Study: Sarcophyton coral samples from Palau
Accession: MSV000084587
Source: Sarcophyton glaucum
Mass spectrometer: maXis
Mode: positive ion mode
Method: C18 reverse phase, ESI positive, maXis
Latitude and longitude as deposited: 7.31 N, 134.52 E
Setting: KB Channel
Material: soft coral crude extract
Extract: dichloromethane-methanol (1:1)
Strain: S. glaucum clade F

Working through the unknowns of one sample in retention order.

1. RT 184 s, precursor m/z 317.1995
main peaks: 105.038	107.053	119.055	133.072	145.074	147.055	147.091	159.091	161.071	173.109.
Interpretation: No annotation.

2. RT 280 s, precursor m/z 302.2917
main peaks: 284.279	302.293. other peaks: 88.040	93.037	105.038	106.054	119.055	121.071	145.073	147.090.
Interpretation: No confident match or formula.

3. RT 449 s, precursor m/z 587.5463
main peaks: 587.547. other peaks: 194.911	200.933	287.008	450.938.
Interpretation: Reads as inorganic or metal-containing ion. Estimated probability 0.65.

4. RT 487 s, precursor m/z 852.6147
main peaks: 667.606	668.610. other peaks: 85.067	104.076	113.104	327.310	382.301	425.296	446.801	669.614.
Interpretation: Tentative composition C48H87NO9P+.

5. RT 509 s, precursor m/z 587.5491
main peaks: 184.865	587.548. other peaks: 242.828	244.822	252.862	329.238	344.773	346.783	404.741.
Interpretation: Reads as inorganic or metal-containing ion. Estimated probability 0.65.

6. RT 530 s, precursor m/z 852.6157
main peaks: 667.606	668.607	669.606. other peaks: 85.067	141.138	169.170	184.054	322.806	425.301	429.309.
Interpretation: Tentative composition C48H87NO9P+.

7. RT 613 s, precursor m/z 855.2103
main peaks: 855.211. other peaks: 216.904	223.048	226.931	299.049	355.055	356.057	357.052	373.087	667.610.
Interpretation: The ion is C42H40NaO18+. This scan alone may not settle the call. Estimated probability 0.98.
Ranked candidates for C21H20O9 [2M+Na]+: Daidzin, O=c1c(-c2ccc(O)cc2)coc2cc(OC3OC(CO)C(O)C(O)C3O)ccc12: 0.14 | other: 0.86

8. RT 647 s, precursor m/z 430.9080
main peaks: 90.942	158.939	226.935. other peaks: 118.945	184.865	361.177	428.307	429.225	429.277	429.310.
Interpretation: Reads as inorganic or metal-containing ion. Estimated probability 0.80.

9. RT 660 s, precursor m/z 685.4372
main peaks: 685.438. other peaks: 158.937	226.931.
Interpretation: The ion is C42H63NaO4P+. This ion alone may not settle the call.

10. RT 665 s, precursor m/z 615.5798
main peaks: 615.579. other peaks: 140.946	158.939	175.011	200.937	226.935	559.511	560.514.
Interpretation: Reads as inorganic or metal-containing ion. Estimated probability 0.65.

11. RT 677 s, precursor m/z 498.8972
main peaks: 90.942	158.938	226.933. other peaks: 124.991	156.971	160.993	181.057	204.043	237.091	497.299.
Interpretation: Reads as inorganic or metal-containing ion. Estimated probability 0.80.

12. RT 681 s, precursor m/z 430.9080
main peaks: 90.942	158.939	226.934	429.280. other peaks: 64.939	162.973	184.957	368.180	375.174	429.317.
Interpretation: Reads as inorganic or metal-containing ion. Estimated probability 0.80.

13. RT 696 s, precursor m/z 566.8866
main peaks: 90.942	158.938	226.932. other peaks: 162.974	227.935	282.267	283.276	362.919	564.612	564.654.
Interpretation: Reads as inorganic or metal-containing ion. Estimated probability 0.80.

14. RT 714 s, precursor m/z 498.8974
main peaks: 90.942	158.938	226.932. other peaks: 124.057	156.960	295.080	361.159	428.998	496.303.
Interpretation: Reads as inorganic or metal-containing ion. Estimated probability 0.80.

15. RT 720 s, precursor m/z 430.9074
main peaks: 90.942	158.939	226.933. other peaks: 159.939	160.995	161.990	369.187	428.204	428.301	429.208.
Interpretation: Reads as inorganic or metal-containing ion. Estimated probability 0.80.

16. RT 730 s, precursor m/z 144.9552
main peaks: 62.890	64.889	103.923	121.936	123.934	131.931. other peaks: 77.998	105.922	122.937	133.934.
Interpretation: Reads as inorganic or metal-containing ion. Estimated probability 0.80.

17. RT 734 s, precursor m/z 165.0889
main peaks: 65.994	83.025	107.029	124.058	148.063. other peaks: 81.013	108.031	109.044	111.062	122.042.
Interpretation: Losses from the precursor: NH3 to 148.063.

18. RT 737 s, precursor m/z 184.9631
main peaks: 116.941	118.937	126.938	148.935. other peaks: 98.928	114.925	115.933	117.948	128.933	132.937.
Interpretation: Reads as inorganic or metal-containing ion. Estimated probability 0.80.

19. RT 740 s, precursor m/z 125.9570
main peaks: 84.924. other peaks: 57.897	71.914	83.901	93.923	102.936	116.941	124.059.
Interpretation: Reads as inorganic or metal-containing ion. Estimated probability 0.80.

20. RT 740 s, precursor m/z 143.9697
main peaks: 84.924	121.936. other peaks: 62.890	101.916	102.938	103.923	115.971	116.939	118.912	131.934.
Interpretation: Reads as inorganic or metal-containing ion. Estimated probability 0.80.

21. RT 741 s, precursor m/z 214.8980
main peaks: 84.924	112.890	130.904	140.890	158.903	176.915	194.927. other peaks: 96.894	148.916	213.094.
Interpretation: Reads as inorganic or metal-containing ion. Estimated probability 0.80.

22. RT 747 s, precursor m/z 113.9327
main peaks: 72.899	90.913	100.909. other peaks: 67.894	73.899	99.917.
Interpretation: Reads as inorganic or metal-containing ion. Estimated probability 0.80.

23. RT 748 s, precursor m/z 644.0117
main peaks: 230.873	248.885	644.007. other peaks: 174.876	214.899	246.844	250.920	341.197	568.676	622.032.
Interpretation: Reads as inorganic or metal-containing ion. Estimated probability 0.65.

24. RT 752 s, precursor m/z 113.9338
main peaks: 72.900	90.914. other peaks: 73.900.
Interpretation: Reads as inorganic or metal-containing ion. Estimated probability 0.80.
